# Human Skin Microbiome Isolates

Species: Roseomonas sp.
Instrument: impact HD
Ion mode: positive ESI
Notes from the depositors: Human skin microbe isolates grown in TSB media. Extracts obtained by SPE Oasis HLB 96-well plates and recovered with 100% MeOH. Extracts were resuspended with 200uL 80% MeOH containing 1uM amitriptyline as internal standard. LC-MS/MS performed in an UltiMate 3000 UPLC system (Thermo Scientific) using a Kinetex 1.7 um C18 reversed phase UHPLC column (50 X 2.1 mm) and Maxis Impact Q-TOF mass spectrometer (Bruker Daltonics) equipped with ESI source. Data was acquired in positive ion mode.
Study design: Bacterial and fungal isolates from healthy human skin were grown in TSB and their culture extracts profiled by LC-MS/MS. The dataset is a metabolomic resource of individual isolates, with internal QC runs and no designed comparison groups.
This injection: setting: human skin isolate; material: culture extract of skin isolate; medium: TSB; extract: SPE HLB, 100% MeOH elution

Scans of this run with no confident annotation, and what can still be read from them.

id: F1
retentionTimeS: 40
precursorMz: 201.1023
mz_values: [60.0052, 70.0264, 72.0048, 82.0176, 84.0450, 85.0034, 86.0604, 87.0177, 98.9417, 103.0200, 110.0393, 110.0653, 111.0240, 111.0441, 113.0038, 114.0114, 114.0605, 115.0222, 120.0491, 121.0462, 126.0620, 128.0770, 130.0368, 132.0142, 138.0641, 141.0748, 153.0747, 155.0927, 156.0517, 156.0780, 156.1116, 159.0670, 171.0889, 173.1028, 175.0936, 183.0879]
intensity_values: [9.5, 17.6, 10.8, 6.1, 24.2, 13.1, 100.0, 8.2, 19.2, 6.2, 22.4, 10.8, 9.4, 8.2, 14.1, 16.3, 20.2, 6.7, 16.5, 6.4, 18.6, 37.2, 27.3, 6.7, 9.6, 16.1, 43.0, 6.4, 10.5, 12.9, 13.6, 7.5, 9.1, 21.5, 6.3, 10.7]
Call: Neutral losses: C3H9NO2 to 110.0393. Fragments with one fitting formula: 159.0670 C8H7N4+. No formula scored well. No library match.

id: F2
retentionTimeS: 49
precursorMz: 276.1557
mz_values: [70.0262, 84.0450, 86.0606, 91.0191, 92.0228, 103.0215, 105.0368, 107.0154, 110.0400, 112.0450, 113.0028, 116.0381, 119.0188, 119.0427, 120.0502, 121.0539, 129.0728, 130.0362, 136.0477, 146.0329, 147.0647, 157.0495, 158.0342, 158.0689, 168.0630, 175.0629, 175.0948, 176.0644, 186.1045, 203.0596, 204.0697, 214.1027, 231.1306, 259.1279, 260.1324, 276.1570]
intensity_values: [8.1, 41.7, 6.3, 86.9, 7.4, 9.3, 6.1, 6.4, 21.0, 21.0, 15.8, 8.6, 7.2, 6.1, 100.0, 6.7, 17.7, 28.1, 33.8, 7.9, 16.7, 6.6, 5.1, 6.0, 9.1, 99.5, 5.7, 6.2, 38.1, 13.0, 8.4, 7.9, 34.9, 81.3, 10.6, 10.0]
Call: Neutral losses: NH3 to 259.1279. Fragments with one fitting formula: 157.0495 C7H9O4+, 86.0606 C4H8NO+. No formula scored well. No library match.

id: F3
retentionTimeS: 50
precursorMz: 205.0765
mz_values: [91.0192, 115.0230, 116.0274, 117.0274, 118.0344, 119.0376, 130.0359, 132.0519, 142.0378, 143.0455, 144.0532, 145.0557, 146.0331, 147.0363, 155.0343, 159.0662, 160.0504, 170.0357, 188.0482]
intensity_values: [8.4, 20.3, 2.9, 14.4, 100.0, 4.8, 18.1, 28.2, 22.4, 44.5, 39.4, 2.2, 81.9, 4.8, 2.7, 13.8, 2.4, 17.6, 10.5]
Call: No formula scored well. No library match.

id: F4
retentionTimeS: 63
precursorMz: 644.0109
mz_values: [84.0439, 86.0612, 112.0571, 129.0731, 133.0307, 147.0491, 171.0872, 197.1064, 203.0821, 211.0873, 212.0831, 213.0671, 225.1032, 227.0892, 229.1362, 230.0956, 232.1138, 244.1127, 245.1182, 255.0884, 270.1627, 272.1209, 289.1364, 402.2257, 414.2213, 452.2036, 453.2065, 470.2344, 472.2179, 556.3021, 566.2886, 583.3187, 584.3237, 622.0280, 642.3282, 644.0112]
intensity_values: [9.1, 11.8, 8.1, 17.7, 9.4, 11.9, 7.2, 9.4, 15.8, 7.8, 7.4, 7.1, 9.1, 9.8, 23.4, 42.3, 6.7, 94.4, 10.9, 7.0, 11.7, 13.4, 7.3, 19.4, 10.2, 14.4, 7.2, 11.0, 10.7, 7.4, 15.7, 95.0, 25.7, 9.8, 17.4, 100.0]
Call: Fragments with one fitting formula: 171.0872 C6H11N4O2+, 84.0439 C4H6NO+. No formula scored well. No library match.

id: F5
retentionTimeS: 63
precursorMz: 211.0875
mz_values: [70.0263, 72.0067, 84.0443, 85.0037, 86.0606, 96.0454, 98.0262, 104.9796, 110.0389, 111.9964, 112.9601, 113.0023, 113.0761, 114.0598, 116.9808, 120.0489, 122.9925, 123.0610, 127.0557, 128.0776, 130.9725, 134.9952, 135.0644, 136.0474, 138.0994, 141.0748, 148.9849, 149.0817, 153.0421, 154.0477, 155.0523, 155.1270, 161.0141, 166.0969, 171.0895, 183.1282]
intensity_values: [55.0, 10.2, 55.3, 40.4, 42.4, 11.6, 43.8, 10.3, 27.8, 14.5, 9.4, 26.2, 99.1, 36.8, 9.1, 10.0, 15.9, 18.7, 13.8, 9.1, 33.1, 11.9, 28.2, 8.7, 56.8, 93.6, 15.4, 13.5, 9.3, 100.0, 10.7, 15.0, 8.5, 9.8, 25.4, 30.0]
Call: Fragments with one fitting formula: 149.0817 C7H9N4+. No formula scored well. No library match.

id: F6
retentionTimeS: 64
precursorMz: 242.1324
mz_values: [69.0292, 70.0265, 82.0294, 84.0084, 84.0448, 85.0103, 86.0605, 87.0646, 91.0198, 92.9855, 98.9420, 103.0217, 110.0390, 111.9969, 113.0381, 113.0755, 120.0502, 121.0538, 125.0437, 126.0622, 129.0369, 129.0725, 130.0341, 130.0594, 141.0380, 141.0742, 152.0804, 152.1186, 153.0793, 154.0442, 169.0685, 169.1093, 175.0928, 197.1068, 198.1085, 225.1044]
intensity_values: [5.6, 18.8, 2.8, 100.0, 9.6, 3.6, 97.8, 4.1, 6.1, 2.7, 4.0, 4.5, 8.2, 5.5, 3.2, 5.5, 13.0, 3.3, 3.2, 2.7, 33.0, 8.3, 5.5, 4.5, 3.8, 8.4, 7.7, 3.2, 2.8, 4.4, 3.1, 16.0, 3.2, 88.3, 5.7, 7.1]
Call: Fragments with one fitting formula: 86.0605 C4H8NO+, 84.0448 C4H6NO+. No formula scored well. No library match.

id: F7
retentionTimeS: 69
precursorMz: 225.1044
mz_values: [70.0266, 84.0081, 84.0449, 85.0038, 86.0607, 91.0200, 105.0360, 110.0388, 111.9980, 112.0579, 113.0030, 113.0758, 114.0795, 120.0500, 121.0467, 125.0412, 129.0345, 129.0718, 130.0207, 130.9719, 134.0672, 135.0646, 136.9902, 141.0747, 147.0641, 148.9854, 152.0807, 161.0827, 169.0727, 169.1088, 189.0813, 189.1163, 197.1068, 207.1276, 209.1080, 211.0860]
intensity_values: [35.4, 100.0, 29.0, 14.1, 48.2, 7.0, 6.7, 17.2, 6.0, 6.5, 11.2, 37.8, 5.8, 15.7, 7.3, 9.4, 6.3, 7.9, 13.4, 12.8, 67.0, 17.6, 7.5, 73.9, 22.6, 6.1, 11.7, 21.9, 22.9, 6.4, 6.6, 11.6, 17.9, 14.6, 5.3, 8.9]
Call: Fragments with one fitting formula: 84.0449 C4H6NO+. No formula scored well. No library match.

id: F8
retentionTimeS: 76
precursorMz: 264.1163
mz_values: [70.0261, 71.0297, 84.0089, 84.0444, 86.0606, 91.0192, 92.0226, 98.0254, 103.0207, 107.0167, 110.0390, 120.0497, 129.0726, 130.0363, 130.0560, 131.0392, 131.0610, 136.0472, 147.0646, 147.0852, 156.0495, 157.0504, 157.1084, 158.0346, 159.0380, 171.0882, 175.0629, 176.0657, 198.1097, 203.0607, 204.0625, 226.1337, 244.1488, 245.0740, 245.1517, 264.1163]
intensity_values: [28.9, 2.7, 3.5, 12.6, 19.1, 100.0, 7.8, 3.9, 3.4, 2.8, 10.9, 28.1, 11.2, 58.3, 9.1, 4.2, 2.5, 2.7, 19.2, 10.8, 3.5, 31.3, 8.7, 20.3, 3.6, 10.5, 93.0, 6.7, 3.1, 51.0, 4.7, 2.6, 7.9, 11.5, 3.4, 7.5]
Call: Fragments with one fitting formula: 157.1084 C6H13N4O+, 86.0606 C4H8NO+, 84.0444 C4H6NO+. No formula scored well. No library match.
